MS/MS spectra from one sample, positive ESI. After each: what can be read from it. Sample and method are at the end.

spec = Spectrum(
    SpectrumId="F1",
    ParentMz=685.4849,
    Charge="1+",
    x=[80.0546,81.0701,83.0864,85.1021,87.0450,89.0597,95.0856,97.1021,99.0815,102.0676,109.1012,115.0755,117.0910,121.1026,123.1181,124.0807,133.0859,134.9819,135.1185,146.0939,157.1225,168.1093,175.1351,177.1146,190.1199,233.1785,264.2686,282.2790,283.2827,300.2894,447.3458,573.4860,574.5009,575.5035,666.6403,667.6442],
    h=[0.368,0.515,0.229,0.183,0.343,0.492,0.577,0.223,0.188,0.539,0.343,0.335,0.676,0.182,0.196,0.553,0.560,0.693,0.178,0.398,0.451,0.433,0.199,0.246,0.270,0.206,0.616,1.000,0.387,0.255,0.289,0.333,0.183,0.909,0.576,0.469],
    ion=["","C6H9+","C6H11+","C6H13+","C4H7O2+","","C7H11+","C7H13+","C6H11O+","","C8H13+","C6H11O2+","C6H13O2+","","","","","","","","C9H17O2+","","","","","","","","","","C28H47O4+","C37H65O4+ (CH5O4P lost)","","C37H67O4+ (CH3O4P lost)","",""]
)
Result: Tentative composition C38H70O8P+. This scan alone may not settle the call. Estimated probability 0.86. Retention 6.5 min.

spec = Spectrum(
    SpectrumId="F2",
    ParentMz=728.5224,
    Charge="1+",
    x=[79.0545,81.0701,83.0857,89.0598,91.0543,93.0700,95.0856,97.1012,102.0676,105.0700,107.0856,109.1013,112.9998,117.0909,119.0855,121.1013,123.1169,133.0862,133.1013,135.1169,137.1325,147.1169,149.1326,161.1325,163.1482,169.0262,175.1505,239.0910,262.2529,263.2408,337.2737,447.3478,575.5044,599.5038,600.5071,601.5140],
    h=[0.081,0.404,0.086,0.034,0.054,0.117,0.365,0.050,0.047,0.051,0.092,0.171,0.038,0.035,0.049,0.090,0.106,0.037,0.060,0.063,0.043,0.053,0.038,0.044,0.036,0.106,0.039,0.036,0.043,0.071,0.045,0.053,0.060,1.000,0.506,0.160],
    ion=["C6H7+","C6H9+","C6H11+","","C7H7+","C7H9+","C7H11+","C7H13+","","C8H9+","C8H11+","C8H13+","","","C9H11+","C9H13+","C9H15+","","C10H13+","C10H15+","C10H17+","C11H15+","","C12H17+","","C4H10O5P+","","","C18H32N+","","C21H37O3+","C28H47O4+","C37H67O4+ (C3H8NO4P lost)","C39H67O4+ (CH8NO4P lost)","",""]
)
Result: Likely CCCCCC=CCC=CCCCCCCCC(=O)OCC(COP(=O)(O)OC)OC(=O)CCCCCCCC=CCC=CCCCCC or a close isomer (C40H71O8P, [M+NH4]+). Estimated probability 0.72. Retention 6.5 min.
Possible structures for C40H71O8P [M+NH4]+ (probability): CCCCCC=CCC=CCCCCCCCC(=O)OCC(COP(=O)(O)OC)OC(=O)CCCCCCCC=CCC=CCCCCC (0.72) | CCC=CCC=CCC=CCCCCCCCCCC(=O)OC(COC(=O)CCCCCCCC=CCCCCCC)COP(=O)(O)OC (0.03) | not listed (0.25)

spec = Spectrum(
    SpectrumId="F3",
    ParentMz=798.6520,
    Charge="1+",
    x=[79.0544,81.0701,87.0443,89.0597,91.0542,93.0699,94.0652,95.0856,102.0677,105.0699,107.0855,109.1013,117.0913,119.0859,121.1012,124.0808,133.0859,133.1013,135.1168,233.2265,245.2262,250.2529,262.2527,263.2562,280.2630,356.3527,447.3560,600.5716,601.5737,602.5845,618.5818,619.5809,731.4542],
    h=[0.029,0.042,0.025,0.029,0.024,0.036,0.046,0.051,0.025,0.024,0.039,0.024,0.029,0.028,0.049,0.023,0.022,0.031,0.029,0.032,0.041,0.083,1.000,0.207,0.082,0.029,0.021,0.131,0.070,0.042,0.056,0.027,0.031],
    ion=["","C6H9+","","","","","C6H8N+","C7H11+","","","","","","","C9H13+","","","","","","C18H29+","C17H32N+","C18H32N+","","C18H34NO+","","","C40H74NO2+ (C6H14O7 lost)","","C40H76NO2+ (C6H12O7 lost)","C40H76NO3+ (C6H12O6 lost)","",""]
)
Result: Tentatively the lipid HexCer 40:2;O3 (C46H87NO9, [M+H]+). Estimated probability 0.50. Retention 6.5 min.

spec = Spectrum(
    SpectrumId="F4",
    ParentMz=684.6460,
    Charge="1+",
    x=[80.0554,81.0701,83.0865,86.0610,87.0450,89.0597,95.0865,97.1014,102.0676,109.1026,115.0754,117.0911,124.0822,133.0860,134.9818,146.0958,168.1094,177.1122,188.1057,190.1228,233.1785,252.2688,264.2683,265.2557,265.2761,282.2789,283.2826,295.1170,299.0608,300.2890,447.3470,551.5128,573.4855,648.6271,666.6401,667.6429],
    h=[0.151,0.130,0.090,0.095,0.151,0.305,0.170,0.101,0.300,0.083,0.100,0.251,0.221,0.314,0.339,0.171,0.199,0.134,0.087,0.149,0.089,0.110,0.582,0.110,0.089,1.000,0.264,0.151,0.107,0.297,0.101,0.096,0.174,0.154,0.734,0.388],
    ion=["","C6H9+","C6H11+","C4H8NO+","C4H7O2+","","C7H11+","C7H13+","","","C6H11O2+","C6H13O2+","","","","C10H12N+","","","","C12H16NO+","","C17H34N+","C18H34N+","","","C18H36NO+","","","","C18H38NO2+","","","","C42H82NO3+ (2 H2O lost)","C42H84NO4+ (H2O lost)",""]
)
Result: Ion C42H86NO5+, likely [M+H]+ of C42H85NO5; structure open. Estimated probability 0.97. Retention 6.5 min.

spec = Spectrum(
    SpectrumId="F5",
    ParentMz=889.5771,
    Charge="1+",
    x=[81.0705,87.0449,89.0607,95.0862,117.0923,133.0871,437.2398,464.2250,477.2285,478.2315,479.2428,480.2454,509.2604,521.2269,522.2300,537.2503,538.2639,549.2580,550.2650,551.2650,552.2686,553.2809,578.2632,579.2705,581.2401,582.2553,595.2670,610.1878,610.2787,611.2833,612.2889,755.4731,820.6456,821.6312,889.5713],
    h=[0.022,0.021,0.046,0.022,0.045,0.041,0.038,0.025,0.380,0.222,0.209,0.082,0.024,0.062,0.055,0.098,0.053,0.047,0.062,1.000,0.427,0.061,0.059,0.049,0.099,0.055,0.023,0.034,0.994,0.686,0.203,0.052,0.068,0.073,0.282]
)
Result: Tentative composition C55H75N4O6+. What was isolated is the M+2 isotope of that ion. Estimated probability 0.60. Retention 6.5 min.

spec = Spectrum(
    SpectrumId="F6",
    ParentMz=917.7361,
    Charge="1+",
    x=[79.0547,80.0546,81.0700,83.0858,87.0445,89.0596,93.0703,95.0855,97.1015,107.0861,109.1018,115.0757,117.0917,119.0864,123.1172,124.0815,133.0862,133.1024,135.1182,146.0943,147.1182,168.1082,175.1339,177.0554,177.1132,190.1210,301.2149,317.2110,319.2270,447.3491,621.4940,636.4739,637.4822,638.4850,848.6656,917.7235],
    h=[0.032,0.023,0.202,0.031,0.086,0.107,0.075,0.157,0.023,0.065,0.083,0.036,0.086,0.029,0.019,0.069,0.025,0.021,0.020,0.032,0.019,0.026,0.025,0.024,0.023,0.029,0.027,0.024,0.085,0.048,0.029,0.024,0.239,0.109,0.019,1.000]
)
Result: Small ions: 133.0862 C6H13O3+, 123.1172 C9H15+, 119.0864 C9H11+, 117.0917 C6H13O2+, 115.0757 C6H11O2+, 109.1018 C8H13+, 107.0861 C8H11+, 97.1015 C7H13+, 95.0855 C7H11+, 93.0703 C7H9+, 89.0596 C4H9O2+, 87.0445 C4H7O2+, 83.0858 C6H11+, 81.0700 C6H9+, 79.0547 C6H7+. Retention 6.6 min.

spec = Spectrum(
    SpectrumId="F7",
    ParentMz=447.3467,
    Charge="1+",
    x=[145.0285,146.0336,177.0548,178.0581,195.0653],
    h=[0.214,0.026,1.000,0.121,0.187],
    ion=["C9H5O2+","","C10H9O3+","","C10H11O4+"]
)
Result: [M+H]+ of C28H46O4; a weak lead is octadecyl (E)-3-(4-hydroxy-3-methoxyphenyl)prop-2-enoate, CCCCCCCCCCCCCCCCCCOC(=O)C=Cc1ccc(O)c(OC)c1 or something close to it. Likely class: Cinnamic acids and derivatives. Estimated probability 0.56. Retention 6.6 min.
Possible structures for C28H46O4 [M+H]+ (probability): octadecyl (E)-3-(4-hydroxy-3-methoxyphenyl)prop-2-enoate, CCCCCCCCCCCCCCCCCCOC(=O)C=Cc1ccc(O)c(OC)c1 (0.56) | COc1cc(C=CC(=O)OCCCCCCCCCCCCCCCC(C)C)ccc1O (0.11) | not listed (0.33)

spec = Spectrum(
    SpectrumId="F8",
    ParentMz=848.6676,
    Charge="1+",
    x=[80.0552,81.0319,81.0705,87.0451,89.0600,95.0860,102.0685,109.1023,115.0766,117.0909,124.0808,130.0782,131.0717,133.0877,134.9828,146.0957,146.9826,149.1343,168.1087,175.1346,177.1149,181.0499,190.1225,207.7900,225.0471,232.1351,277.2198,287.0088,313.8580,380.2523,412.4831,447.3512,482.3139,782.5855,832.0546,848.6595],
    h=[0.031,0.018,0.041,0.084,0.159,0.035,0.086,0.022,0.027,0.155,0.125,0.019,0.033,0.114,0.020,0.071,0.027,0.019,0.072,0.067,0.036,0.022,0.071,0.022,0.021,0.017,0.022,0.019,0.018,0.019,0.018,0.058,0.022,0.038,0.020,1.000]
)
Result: Small ions: 146.0957 C10H12N+, 109.1023 C8H13+, 95.0860 C7H11+, 89.0600 C4H9O2+, 87.0451 C4H7O2+, 81.0705 C6H9+. Retention 6.6 min.

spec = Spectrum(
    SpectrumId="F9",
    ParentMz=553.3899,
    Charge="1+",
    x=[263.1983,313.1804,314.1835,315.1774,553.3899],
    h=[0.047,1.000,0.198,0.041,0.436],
    ion=["C15H28NaO2+","C15H30NaO3S+","","","C30H58NaO5S+ precursor"]
)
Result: Ion C30H58NaO5S+, likely [M+Na]+ of C30H58O5S; structure open. Estimated probability 0.71. Retention 6.6 min.
Possible structures for C30H58O5S [M+Na]+ (probability): Didodecyl 3,3'-sulphinylbispropionate, CCCCCCCCCCCCOC(=O)CC[S+]([O-])CCC(=O)OCCCCCCCCCCCC (0.37) | not listed (0.63)

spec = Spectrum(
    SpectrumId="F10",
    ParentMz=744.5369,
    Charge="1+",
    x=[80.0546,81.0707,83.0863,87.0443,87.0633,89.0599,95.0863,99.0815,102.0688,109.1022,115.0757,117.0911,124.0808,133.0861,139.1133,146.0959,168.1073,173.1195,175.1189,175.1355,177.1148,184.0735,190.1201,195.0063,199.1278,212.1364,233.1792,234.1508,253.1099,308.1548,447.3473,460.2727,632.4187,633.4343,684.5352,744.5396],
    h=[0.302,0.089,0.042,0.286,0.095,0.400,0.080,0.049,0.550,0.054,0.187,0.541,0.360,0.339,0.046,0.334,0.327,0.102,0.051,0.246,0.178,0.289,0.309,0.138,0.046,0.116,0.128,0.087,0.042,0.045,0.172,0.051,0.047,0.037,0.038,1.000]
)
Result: Small ions: 146.0959 C10H12N+, 115.0757 C6H11O2+, 109.1022 C8H13+, 99.0815 C6H11O+, 95.0863 C7H11+, 89.0599 C4H9O2+, 87.0443 C4H7O2+, 83.0863 C6H11+, 81.0707 C6H9+. Retention 6.6 min.

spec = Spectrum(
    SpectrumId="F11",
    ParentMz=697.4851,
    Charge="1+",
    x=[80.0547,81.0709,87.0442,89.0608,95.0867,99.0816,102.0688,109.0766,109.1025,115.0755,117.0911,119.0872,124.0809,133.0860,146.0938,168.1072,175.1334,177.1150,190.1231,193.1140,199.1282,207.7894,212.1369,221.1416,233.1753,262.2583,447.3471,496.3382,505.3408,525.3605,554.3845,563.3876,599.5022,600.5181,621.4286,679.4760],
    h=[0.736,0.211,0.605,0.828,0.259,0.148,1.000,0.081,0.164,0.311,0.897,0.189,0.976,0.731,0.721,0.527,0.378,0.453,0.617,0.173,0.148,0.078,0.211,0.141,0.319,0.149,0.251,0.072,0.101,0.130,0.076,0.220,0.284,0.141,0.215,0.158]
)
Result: Losses from the precursor: H2O to 679.4760. Small ions: 109.0766 C6H9N2+, 89.0608 C4H9O2+, 87.0442 C4H7O2+, 81.0709 C6H9+. Retention 6.6 min.

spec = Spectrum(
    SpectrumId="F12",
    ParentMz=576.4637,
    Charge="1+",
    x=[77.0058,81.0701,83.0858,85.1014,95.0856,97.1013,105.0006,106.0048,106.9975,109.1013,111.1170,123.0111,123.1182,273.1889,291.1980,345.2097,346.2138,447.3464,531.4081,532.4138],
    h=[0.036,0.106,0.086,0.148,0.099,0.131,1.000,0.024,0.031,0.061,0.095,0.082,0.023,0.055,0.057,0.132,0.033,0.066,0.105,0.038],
    ion=["","C6H9+","C6H11+","C6H13+","C7H11+","C7H13+","C3H5O2S+","","","C8H13+","C8H15+","C3H7O3S+","","C15H29O2S+","C15H31O3S+","","","","C30H59O5S+ (C2H7N lost)",""]
)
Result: Ion C32H66NO5S+, likely [M+NH4]+ of C32H62O5S; structure open. Likely class: Carboxylic acids and derivatives. Estimated probability 0.81. Retention 6.6 min.
Possible structures for C32H62O5S [M+NH4]+ (probability): CCCCCCCCCCCCCCOC(=O)CCS(=O)CCC(=O)OCCCCCCCCCCCC (in silico) (0.19) | not listed (0.81)

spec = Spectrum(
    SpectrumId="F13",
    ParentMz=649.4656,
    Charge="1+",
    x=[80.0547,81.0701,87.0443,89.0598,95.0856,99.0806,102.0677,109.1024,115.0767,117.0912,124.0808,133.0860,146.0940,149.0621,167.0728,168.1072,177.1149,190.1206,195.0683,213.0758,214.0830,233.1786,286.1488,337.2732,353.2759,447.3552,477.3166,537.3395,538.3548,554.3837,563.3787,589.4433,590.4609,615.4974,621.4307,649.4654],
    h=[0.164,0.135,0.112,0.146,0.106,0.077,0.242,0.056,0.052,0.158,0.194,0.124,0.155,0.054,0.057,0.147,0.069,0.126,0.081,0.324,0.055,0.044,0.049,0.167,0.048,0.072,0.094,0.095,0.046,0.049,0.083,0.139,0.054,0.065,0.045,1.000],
    ion=["","C6H9+","C4H7O2+","","C7H11+","C6H11O+","","","","C6H13O2+","","","","","","","","","","C10H13O5+","C10H14O5+•","","","","","","C26H46NaO6+ (C10H20O2 lost)","C28H50NaO8+ (C8H16 lost)","","","","C34H62NaO6+ (C2H4O2 lost)","","","C34H62NaO8+ (C2H4 lost)","C36H66NaO8+ precursor"]
)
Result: Ion C36H66NaO8+, likely [M+Na]+ of C36H66O8; structure open. Likely class: Carboxylic acids and derivatives. This scan alone may not settle the call. Estimated probability 0.87. Retention 6.6 min.

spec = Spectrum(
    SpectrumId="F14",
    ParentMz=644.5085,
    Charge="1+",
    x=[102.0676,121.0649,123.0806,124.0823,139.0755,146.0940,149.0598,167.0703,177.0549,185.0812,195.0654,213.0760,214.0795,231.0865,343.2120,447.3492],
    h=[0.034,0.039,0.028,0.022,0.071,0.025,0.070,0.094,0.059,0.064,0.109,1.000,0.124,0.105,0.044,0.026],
    ion=["","","","","C8H11O2+","","C9H9O2+","C9H11O3+","C10H9O3+","C9H13O4+","C10H11O4+","C10H13O5+","","C10H15O6+","C18H31O6+",""]
)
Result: Ion C36H70NO8+, likely [M+NH4]+ of C36H66O8; structure open. Estimated probability 0.77. Retention 6.7 min.

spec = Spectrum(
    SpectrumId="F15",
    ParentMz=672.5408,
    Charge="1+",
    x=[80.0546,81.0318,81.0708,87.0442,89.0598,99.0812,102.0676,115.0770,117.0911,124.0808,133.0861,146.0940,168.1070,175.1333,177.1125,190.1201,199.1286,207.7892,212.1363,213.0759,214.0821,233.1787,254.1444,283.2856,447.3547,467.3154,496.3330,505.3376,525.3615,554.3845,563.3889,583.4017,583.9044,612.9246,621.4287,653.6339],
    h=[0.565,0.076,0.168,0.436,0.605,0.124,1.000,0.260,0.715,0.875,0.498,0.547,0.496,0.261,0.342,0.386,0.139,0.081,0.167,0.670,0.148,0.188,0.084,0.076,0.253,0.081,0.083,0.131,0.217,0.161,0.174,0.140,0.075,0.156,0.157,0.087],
    ion=["","","C6H9+","C4H7O2+","","C6H11O+","","","C6H13O2+","","","","","C9H19O3+","","","","","","C10H13O5+","","C15H23NO+•","","","","","","","","","","","","","",""]
)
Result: Tentative composition C38H74NO8+. The call may need more than this one scan. Estimated probability 0.50. Retention 6.7 min.

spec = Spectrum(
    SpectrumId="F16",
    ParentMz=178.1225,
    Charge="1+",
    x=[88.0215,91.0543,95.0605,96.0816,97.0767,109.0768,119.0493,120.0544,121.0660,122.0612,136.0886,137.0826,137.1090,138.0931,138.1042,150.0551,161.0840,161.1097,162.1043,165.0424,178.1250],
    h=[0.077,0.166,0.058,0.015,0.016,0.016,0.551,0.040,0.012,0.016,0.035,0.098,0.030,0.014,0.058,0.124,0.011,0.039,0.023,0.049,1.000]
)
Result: Losses from the precursor: C3H9N to 119.0493. Small ions: 91.0543 C7H7+. Formula candidates: C11H16NO+ (43% of fragment height). Retention 6.7 min.

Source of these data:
Organism: Zea mays
Instrument: Q-Exactive
Preparation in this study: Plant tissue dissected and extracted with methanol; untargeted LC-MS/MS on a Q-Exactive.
Material: corn plant tissue
Treatment: untreated control
Extract: methanol
Study: Corn-Bacillus Interaction V
Accession: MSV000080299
